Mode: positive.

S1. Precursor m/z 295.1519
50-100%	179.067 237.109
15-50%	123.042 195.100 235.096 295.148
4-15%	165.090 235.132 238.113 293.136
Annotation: Ion formula probably C14H24NaO5+. RT 9.6 min.
Peak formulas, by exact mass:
- 165.090: C8H14NaO2+
- 235.096: C11H16NaO4+
Chance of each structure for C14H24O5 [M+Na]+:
- 1,2-bis[(4S)-2,2-dimethyl-1,3-dioxolan-4-yl]but-3-en-2-ol, C=CC(O)(CC1COC(C)(C)O1)C1COC(C)(C)O1: 0.16
- none of these: 0.84

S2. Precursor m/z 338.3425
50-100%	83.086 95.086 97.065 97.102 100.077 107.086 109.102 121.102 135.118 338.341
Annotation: Likely formula C22H43NO ([M+H]+, ion C22H44NO+). Class: Fatty Acyls. RT 9.6 min.
Peak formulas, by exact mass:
- 83.086: C6H11+
- 95.086: C7H11+
- 97.065: C6H9O+
- 97.102: C7H13+
- 100.077: C5H10NO+
- 107.086: C8H11+
- 109.102: C8H13+
- 121.102: C9H13+
- 135.118: C10H15+
- 338.341: precursor

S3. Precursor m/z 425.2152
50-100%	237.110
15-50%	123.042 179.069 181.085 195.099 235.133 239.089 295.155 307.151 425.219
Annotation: Likely formula C20H34O8 ([M+Na]+, ion C20H34NaO8+). RT 9.6 min.
Peak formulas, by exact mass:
- 239.089: C10H16NaO5+
- 307.151: C15H24NaO5+
- 425.219: precursor

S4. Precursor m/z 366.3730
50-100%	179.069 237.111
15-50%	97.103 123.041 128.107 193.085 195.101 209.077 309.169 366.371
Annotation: Small ions: 97.103 C7H13+. RT 9.7 min.

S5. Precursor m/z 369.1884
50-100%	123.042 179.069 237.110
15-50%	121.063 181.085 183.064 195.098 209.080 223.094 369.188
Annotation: Ion formula probably C17H30NaO7+. Another ion of the same compound would help confirm this. RT 9.7 min.

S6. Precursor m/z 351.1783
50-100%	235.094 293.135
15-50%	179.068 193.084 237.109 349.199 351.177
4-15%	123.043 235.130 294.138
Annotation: Likely formula C17H28O6 ([M+Na]+, ion C17H28NaO6+). RT 9.7 min.
Peak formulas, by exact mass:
- 235.094: C11H16NaO4+
- 351.177: precursor

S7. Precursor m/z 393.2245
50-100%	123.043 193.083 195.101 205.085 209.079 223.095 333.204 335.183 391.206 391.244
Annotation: Ion formula probably C20H34NaO6+. The call may need more than this one scan. RT 9.8 min.
Peak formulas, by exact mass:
- 205.085: C10H14NaO3+
- 333.204: C18H30NaO4+
- 335.183: C17H28NaO5+

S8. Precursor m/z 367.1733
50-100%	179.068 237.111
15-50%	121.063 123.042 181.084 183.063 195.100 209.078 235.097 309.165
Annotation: Likely formula C17H28O7 ([M+Na]+, ion C17H28NaO7+). A better scan would help confirm this. RT 9.8 min.

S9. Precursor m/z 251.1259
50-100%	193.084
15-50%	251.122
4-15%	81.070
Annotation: Ion formula probably C12H20NaO4+. A better scan would help confirm this. RT 9.8 min.
Peak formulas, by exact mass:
- 81.070: C6H9+

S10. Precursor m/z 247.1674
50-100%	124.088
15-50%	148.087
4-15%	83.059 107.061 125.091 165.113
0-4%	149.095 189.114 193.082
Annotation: Ion formula probably C12H19N6+. RT 9.8 min.
Peak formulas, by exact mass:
- 107.061: C6H7N2+
- 124.088: C6H10N3+
- 148.087: C8H10N3+
- 165.113: C8H13N4+

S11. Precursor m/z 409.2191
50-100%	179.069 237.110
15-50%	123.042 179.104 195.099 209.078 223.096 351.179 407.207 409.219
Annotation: Ion formula probably C20H34NaO7+. A better scan would help confirm this. RT 9.8 min.
Peak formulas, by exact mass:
- 179.104: C9H16NaO2+
- 409.219: precursor

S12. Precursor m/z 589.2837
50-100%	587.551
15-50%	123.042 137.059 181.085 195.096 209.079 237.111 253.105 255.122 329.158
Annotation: Ion formula probably C24H41N6O11+. The call may need more than this one scan. RT 10.1 min.

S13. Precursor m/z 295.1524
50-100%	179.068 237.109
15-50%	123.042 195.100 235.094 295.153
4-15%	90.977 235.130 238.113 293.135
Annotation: Ion formula probably C14H24NaO5+. RT 10.2 min.
Peak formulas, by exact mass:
- 235.094: C11H16NaO4+
Chance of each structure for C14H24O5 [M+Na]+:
- 1,2-bis[(4S)-2,2-dimethyl-1,3-dioxolan-4-yl]but-3-en-2-ol, C=CC(O)(CC1COC(C)(C)O1)C1COC(C)(C)O1: 0.16
- none of these: 0.84

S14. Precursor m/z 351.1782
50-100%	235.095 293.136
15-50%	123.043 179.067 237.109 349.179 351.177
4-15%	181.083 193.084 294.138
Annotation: Likely formula C17H28O6 ([M+Na]+, ion C17H28NaO6+). RT 10.2 min.
Peak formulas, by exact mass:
- 235.095: C11H16NaO4+
- 351.177: precursor

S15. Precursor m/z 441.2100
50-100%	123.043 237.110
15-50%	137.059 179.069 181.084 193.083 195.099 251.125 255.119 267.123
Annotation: Likely formula C20H34O9 ([M+Na]+, ion C20H34NaO9+). RT 10.2 min.
Peak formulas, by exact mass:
- 251.125: C12H20NaO4+

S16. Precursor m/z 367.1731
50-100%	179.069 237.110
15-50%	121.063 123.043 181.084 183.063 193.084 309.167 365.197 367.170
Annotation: Likely formula C17H28O7 ([M+Na]+, ion C17H28NaO7+). A better scan would help confirm this. RT 10.3 min.
Peak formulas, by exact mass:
- 309.167: C15H26NaO5+
- 367.170: precursor

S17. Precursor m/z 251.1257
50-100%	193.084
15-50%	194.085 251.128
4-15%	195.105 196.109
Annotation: Likely formula C12H20O4 ([M+Na]+, ion C12H20NaO4+). RT 10.3 min.

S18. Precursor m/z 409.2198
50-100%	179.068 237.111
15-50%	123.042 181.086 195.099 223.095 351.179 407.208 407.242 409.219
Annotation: Ion formula probably C20H34NaO7+. A better scan would help confirm this. RT 10.4 min.

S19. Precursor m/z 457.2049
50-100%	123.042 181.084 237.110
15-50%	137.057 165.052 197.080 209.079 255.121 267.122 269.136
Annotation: Likely formula C20H34O10 ([M+Na]+, ion C20H34NaO10+). A better scan would help confirm this. RT 10.4 min.
Peak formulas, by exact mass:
- 269.136: C12H22NaO5+

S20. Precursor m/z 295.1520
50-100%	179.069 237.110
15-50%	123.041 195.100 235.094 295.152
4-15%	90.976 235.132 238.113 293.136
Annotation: Ion formula probably C14H24NaO5+. RT 10.7 min.
Peak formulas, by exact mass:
- 235.094: C11H16NaO4+
Chance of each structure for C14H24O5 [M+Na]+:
- 1,2-bis[(4S)-2,2-dimethyl-1,3-dioxolan-4-yl]but-3-en-2-ol, C=CC(O)(CC1COC(C)(C)O1)C1COC(C)(C)O1: 0.16
- none of these: 0.84

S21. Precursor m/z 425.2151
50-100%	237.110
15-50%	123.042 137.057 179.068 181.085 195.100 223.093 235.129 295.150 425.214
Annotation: Likely formula C20H34O8 ([M+Na]+, ion C20H34NaO8+). RT 10.7 min.

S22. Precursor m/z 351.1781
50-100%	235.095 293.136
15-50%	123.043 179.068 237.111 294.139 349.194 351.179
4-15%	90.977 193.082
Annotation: Likely formula C17H28O6 ([M+Na]+, ion C17H28NaO6+). RT 10.8 min.
Peak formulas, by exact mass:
- 235.095: C11H16NaO4+
- 351.179: precursor

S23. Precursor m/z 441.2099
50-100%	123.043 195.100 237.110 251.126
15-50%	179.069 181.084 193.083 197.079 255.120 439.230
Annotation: Likely formula C20H34O9 ([M+Na]+, ion C20H34NaO9+). A better scan would help confirm this. RT 10.8 min.
Peak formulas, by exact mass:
- 251.126: C12H20NaO4+

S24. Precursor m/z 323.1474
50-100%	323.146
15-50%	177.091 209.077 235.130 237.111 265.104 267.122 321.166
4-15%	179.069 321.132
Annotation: Ion formula probably C15H24NaO6+. The call may need more than this one scan. RT 10.8 min.
Peak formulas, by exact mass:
- 265.104: C12H18NaO5+
- 323.146: precursor

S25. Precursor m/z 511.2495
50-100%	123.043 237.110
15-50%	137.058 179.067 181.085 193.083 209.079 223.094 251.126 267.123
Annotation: Ion formula probably C22H35N6O8+. The call may need more than this one scan. RT 10.8 min.
Chance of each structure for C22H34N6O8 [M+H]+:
- CC(NC(=O)C1CCCN1C(=O)CNC(=O)C1CC(O)CN1C(=O)C1CCCN1C(=O)CN)C(=O)O: 0.39
- none of these: 0.61

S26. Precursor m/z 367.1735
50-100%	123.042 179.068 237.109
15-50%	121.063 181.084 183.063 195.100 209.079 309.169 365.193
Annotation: Likely formula C17H28O7 ([M+Na]+, ion C17H28NaO7+). A better scan would help confirm this. RT 10.8 min.

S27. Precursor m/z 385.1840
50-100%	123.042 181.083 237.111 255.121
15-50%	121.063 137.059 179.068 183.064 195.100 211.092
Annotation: Ion formula probably C17H30NaO8+. RT 10.8 min.

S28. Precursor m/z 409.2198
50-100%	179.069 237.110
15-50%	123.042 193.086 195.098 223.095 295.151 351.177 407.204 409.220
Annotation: Likely formula C20H34O7 ([M+Na]+, ion C20H34NaO7+). A better scan would help confirm this. RT 10.9 min.
Peak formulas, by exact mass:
- 351.177: C17H28NaO6+
- 409.220: precursor

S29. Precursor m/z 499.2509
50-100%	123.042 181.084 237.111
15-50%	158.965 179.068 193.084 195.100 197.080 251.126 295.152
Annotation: Ion formula probably C23H40NaO10+. A better scan would help confirm this. RT 10.9 min.
Peak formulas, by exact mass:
- 251.126: C12H20NaO4+

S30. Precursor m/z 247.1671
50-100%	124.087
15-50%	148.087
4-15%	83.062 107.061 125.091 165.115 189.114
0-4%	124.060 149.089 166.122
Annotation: Ion formula probably C12H19N6+. RT 10.9 min.
Peak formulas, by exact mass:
- 107.061: C6H7N2+
- 124.087: C6H10N3+
- 148.087: C8H10N3+
- 165.115: C8H13N4+
- 189.114: C10H13N4+

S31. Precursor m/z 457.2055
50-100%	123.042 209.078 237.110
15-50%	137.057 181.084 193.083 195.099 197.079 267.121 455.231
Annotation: Likely formula C20H34O10 ([M+Na]+, ion C20H34NaO10+). A better scan would help confirm this. RT 11.0 min.

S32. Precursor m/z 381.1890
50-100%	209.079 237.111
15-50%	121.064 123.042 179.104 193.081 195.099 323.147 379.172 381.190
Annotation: Likely formula C18H30O7 ([M+Na]+, ion C18H30NaO7+). A better scan would help confirm this. RT 11.0 min.
Peak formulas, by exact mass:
- 179.104: C9H16NaO2+
- 323.147: C15H24NaO6+
- 381.190: precursor

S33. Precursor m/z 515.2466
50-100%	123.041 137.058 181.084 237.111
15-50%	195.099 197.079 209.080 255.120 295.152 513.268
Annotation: Ion formula probably C21H35N6O9+. The call may need more than this one scan. RT 11.0 min.

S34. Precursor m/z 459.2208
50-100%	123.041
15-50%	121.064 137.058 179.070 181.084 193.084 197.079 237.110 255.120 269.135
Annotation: Ion formula probably C20H36NaO10+. Another ion of the same compound would help confirm this. RT 11.0 min.
Peak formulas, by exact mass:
- 269.135: C12H22NaO5+

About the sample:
MS platform: maXis
Study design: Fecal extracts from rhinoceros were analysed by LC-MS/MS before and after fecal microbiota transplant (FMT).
Method: maXis C18 UHPLC positive
Run type: blank
Dataset: SD Zoo - Rhino FMT - Maxis
